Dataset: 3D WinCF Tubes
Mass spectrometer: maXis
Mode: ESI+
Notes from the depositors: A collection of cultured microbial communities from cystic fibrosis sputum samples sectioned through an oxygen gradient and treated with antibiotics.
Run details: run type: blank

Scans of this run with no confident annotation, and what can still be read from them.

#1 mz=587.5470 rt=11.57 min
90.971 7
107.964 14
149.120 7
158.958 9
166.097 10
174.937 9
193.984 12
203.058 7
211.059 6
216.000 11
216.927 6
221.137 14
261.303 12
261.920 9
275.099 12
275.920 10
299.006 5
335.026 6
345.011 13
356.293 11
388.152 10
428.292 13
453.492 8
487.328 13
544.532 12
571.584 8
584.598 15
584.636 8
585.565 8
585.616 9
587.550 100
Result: Composition C36H72N2NaO2+; not identified further. This ion alone may not settle the call.

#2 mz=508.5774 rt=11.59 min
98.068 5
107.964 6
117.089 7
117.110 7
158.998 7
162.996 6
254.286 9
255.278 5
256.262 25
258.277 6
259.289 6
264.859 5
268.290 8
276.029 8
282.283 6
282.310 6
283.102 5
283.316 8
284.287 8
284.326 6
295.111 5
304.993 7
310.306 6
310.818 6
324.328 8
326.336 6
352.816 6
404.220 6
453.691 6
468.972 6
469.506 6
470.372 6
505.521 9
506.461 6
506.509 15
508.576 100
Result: Ion formula probably C35H74N+. A better scan would help confirm this.

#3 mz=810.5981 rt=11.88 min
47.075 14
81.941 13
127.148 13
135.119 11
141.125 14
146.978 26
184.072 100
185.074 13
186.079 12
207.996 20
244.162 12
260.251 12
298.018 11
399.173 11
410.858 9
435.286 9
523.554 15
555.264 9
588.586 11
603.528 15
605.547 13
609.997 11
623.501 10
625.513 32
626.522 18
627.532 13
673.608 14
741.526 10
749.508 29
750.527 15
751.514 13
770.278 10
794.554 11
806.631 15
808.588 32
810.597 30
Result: Probably PC 38:4, C46H84NO8P, as [M+H]+.

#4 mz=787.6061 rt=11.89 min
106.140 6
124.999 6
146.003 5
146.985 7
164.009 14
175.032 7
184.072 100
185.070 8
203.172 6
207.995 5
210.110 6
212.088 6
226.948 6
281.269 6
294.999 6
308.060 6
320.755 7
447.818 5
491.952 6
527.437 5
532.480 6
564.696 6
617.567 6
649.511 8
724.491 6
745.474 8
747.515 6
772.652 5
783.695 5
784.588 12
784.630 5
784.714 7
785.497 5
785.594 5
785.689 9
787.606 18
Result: Ion formula probably C44H85NO8P+. The selected precursor is its M+1 isotope peak. Estimated probability 0.71.

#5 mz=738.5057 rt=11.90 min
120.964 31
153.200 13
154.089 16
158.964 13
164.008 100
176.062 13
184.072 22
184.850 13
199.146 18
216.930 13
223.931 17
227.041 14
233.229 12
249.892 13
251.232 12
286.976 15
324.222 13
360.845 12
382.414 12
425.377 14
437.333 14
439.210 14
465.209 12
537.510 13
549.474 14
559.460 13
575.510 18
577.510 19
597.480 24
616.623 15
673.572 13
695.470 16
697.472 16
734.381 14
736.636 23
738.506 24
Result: Ion formula probably C39H74NNaO8P+. A better scan would help confirm this. Estimated probability 0.64.
Peak assignments: m/z 738.506 precursor; m/z 597.480 C37H66NaO4+; m/z 251.232 C15H32NaO+; m/z 164.008 C2H8NNaO4P+

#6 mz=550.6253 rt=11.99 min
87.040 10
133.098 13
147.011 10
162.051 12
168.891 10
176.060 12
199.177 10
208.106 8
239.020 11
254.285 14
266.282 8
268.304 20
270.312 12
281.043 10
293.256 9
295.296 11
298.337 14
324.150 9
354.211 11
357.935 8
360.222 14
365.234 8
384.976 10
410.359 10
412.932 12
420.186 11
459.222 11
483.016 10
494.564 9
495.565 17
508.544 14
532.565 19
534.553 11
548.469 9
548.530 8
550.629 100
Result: Ion formula probably C38H80N+. A better scan would help confirm this. Some main peaks are unassigned, so the spectrum may be mixed.

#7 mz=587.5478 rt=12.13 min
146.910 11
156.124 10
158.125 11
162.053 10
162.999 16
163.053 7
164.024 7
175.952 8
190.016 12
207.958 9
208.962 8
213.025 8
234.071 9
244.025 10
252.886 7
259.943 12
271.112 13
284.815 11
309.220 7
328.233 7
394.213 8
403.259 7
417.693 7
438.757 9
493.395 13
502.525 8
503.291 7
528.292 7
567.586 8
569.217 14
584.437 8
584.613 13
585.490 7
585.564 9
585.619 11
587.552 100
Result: Ion formula probably C36H72N2NaO2+. This ion alone may not settle the call.

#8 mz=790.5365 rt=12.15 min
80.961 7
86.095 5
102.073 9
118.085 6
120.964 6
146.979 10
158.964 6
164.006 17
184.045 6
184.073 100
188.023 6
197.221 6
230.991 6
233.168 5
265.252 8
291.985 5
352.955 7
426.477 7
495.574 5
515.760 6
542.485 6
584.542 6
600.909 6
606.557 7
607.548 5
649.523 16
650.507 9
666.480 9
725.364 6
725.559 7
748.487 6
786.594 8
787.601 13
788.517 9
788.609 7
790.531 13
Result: Ion formula probably C45H77NO8P+. Likely class: Glycerophospholipids. Estimated probability 0.81.
Peak assignments: m/z 790.531 precursor; m/z 748.487 C42H71NO8P+ (C3H6 lost); m/z 666.480 C38H69NO6P+; m/z 607.548 C42H71O2+; m/z 606.557 C42H72NO+; m/z 265.252 C18H33O+; m/z 118.085 C5H12NO2+; m/z 86.095 C5H12N+

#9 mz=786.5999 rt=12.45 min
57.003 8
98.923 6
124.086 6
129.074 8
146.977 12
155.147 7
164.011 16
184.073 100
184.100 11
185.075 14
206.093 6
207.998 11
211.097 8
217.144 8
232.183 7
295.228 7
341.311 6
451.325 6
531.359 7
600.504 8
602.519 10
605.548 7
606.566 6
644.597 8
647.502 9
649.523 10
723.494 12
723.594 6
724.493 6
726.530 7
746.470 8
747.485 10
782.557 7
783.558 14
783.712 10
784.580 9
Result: Ion formula probably C44H85NO8P+. Likely class: Glycerophospholipids. Estimated probability 0.74.
Peak assignments: m/z 647.502 C36H72O7P+; m/z 644.597 C42H78NO3+; m/z 605.548 C39H73O4+; m/z 600.504 C35H71NO4P+; m/z 295.228 C18H31O3+; m/z 217.144 C11H21O4+; m/z 211.097 C11H15O4+; m/z 206.093 C8H17NO3P+; m/z 164.011 C4H7NO4P+

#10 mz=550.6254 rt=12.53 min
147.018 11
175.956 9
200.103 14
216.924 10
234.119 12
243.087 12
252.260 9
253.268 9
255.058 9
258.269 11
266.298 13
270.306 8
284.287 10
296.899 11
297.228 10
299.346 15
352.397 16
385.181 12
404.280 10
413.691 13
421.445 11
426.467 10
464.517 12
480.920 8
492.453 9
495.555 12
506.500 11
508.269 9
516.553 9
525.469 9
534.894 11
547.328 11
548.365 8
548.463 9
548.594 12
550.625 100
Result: Ion formula probably C38H80N+. A better scan would help confirm this. Some main peaks are unassigned, so the spectrum may be mixed.

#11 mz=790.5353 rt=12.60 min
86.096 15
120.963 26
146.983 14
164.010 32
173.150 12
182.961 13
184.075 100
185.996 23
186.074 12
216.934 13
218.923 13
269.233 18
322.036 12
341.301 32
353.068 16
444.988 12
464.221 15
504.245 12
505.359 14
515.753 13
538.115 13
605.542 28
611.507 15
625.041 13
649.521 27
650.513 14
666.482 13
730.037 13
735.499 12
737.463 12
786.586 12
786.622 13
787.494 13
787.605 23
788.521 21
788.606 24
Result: Ion formula probably C45H77NO8P+.

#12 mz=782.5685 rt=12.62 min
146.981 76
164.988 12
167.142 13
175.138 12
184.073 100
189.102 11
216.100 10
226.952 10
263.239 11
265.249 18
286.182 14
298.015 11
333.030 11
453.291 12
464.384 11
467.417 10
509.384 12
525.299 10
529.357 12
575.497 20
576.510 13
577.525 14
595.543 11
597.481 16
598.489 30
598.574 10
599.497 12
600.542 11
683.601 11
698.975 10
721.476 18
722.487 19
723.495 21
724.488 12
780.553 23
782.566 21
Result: Probably PC 36:4, C44H80NO8P, as [M+H]+. Estimated probability 0.74.
Peak assignments: m/z 782.566 precursor; m/z 724.488 C40H71NO8P+ (C4H10 lost); m/z 723.495 C41H72O8P+ (C3H9N lost); m/z 600.542 C36H75NO3P+; m/z 598.574 C37H76NO4+; m/z 598.489 C35H69NO4P+; m/z 595.543 C41H71O2+; m/z 577.525 C34H74O4P+; m/z 576.510 C33H71NO4P+; m/z 525.299 C28H46O7P+; m/z 464.384 C25H55NO4P+; m/z 167.142 C11H19O+

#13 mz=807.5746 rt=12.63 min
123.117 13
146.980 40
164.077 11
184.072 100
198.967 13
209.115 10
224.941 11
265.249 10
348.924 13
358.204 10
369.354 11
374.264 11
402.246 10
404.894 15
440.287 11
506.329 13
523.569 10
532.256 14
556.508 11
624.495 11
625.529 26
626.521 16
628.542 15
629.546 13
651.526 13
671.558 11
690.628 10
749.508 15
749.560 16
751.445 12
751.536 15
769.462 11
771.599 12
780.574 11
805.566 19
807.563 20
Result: Mass differences fit HCl to 771.599. Small ions: 123.117 C9H15+.

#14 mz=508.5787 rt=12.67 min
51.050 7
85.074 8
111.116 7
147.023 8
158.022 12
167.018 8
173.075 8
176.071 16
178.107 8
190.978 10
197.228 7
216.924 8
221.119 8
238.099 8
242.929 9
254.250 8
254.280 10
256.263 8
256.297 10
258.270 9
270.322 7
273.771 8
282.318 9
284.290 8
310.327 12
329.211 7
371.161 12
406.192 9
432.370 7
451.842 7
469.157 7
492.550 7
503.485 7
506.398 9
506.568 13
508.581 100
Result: Ion formula probably C35H74N+. A better scan would help confirm this.

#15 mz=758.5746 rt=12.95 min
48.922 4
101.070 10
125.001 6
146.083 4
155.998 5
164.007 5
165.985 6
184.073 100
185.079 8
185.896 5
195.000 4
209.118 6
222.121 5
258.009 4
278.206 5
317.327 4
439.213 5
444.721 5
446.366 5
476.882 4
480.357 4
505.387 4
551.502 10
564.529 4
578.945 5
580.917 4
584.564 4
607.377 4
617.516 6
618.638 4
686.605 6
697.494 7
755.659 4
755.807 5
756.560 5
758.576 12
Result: A weak lead: PC 34:2, C42H80NO8P, [M+H]+. Estimated probability 0.65.
Peak assignments: m/z 758.576 precursor; m/z 617.516 C39H69O5+; m/z 551.502 C35H67O4+; m/z 505.387 C31H53O5+; m/z 209.118 C12H17O3+

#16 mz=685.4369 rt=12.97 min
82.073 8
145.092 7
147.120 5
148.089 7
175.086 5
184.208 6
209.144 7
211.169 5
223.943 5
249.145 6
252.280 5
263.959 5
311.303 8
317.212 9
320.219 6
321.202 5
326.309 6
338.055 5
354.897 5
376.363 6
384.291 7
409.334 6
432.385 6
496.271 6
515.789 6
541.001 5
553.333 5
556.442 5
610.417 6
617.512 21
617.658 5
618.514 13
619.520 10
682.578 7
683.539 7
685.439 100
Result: Composition C42H63NaO4P+; not identified further. This ion alone may not settle the call.
